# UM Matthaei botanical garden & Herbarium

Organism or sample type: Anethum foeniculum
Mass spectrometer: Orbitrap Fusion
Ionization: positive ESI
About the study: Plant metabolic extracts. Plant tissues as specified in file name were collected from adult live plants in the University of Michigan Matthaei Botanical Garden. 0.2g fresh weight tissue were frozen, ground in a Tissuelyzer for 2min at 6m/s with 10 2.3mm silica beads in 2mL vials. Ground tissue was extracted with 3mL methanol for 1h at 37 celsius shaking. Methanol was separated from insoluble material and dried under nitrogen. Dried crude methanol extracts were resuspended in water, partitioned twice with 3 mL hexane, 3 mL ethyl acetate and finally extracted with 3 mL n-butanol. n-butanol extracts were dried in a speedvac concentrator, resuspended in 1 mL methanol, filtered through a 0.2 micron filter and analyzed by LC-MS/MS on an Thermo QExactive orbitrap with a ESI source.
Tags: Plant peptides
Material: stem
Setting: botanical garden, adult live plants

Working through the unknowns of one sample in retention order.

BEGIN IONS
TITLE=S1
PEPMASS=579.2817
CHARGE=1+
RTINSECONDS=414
56.0293 3
112.0978 4
115.0366 4 C3H8NaO3+
230.9944 6 C6H8NaO6S+
249.0045 5
261.2210 4 C18H29O+
341.0494 6
349.9766 4
353.2220 6
353.2656 100 C19H38NaO4+
353.3071 7 C22H41O3+
432.4016 4
461.1780 15
579.2789 15 precursor
END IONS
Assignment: A weak lead: SQMG 16:0, C25H48O11S, [M+Na]+. Confidence 0.68.

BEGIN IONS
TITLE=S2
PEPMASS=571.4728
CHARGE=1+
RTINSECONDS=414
55.0550 12 C4H7+
57.0706 16 C4H9+
67.0549 16 C5H7+
69.0705 26 C5H9+
71.0861 11 C5H11+
79.0548 16 C6H7+
81.0665 4
81.0703 22 C6H9+
83.0859 38 C6H11+
85.1018 4 C6H13+
91.0545 6 C7H7+
93.0702 22 C7H9+
95.0859 26 C7H11+
97.1014 38 C7H13+
107.0859 15 C8H11+
109.1013 11 C8H13+
111.1171 16 C8H15+
119.0860 5 C9H11+
121.1013 20 C9H13+
125.1320 5 C9H17+
131.0856 4 C10H11+
133.1006 6 C10H13+
135.1169 18 C10H15+
147.1167 4 C11H15+
149.1328 5 C11H17+
161.1314 8
181.8707 4
261.2197 8
311.2561 5
428.1800 6
571.4709 100 precursor
END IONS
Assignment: Tentative composition C37H63O4+.

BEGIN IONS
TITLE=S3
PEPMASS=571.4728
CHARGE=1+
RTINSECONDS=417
55.0550 15 C4H7+
57.0706 13 C4H9+
67.0549 17 C5H7+
69.0705 36 C5H9+
71.0861 14 C5H11+
79.0548 15 C6H7+
81.0702 26 C6H9+
83.0860 32 C6H11+
93.0703 17 C7H9+
95.0859 22 C7H11+
97.1015 35 C7H13+
105.0703 9 C8H9+
107.0857 15 C8H11+
107.8559 4
109.1015 9 C8H13+
111.0808 4 C7H11O+
111.1170 13 C8H15+
119.0857 7 C9H11+
121.1017 22 C9H13+
125.1326 6 C9H17+
131.0859 4 C10H11+
133.1011 9 C10H13+
135.1171 20 C10H15+
145.1013 6 C11H13+
147.1165 8 C11H15+
149.1336 4 C11H17+
173.1319 4 C13H17+
261.2202 13
571.4717 100 precursor
END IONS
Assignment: Tentative composition C37H63O4+.

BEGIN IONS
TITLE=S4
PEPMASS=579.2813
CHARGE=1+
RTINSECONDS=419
131.0959 2
164.1561 3
208.0974 2
230.9937 6
248.9217 3
249.0034 8
261.2199 3
341.0524 6
342.8725 3
353.2215 5
353.2658 100 C19H38NaO4+
365.1215 4
461.1776 42
579.2812 13 precursor
END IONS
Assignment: A weak lead: SQMG 16:0, C25H48O11S, [M+Na]+. Confidence 0.69.

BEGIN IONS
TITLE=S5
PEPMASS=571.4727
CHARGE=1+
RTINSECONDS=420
55.0549 10 C4H7+
57.0707 17 C4H9+
67.0549 14 C5H7+
69.0670 5
69.0704 34 C5H9+
71.0862 10 C5H11+
79.0548 11 C6H7+
81.0702 17 C6H9+
83.0861 27 C6H11+
85.1016 4 C6H13+
91.0545 5 C7H7+
93.0704 22 C7H9+
95.0859 21 C7H11+
97.1016 38 C7H13+
105.0702 6 C8H9+
107.0858 16 C8H11+
109.1013 8 C8H13+
111.1169 13 C8H15+
117.0703 4 C9H9+
119.0857 7 C9H11+
121.1014 21 C9H13+
123.1167 4 C9H15+
125.1332 6 C9H17+
131.0859 5 C10H11+
133.1010 8 C10H13+
135.1167 12 C10H15+
145.1006 4 C11H13+
147.1163 4 C11H15+
149.1329 6 C11H17+
159.1169 6 C12H15+
173.1338 4
229.1980 4
251.2667 4
261.2201 8
429.3236 4
571.4714 100 precursor
END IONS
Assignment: Tentative composition C37H63O4+.

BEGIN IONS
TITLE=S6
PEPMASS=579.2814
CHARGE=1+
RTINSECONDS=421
71.0861 2
128.9728 2
135.1696 2
140.1800 2
149.0207 2
230.9931 6
249.0032 5
334.6706 4
334.7102 7
334.7880 2
341.0524 4
353.2657 100 C19H38NaO4+
365.1227 3
461.1781 22
479.0838 3
531.3351 3
579.2849 14 precursor
END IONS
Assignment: A weak lead: SQMG 16:0, C25H48O11S, [M+Na]+. Confidence 0.69.

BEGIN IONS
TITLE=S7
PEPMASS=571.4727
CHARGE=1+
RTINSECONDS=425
54.9254 2
55.0549 13 C4H7+
57.0706 15 C4H9+
67.0549 16 C5H7+
69.0704 23 C5H9+
71.0861 12 C5H11+
78.1076 2
79.0547 11 C6H7+
81.0704 20 C6H9+
83.0859 34 C6H11+
91.0544 4 C7H7+
93.0703 20 C7H9+
95.0861 16 C7H11+
97.1015 31 C7H13+
105.0693 3 C8H9+
107.0858 14 C8H11+
109.1014 9 C8H13+
111.1173 15 C8H15+
119.0857 6 C9H11+
121.1014 21 C9H13+
123.1170 3 C9H15+
125.1320 4 C9H17+
131.0854 5 C10H11+
133.1014 5 C10H13+
135.1167 13 C10H15+
145.1008 6 C11H13+
147.1167 5 C11H15+
149.1324 6 C11H17+
159.1160 4
261.2187 8
311.2557 4
453.2468 6
571.4713 100 precursor
END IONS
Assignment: Tentative composition C37H63O4+.

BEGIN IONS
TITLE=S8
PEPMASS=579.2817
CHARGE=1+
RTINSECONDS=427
82.8957 4
82.9000 5
124.9270 4
149.0197 4
152.1304 5
155.0087 4
181.9268 4
228.7871 4
230.9929 4
249.0043 6
261.2222 5 C18H29O+
285.1331 5 C14H21O6+
334.6669 6
334.7040 13
341.0494 8
353.2652 100 C19H38NaO4+
579.2774 15 precursor
END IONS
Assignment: A weak lead: SQMG 16:0, C25H48O11S, [M+Na]+. This scan alone may not settle the call. Confidence 0.65.
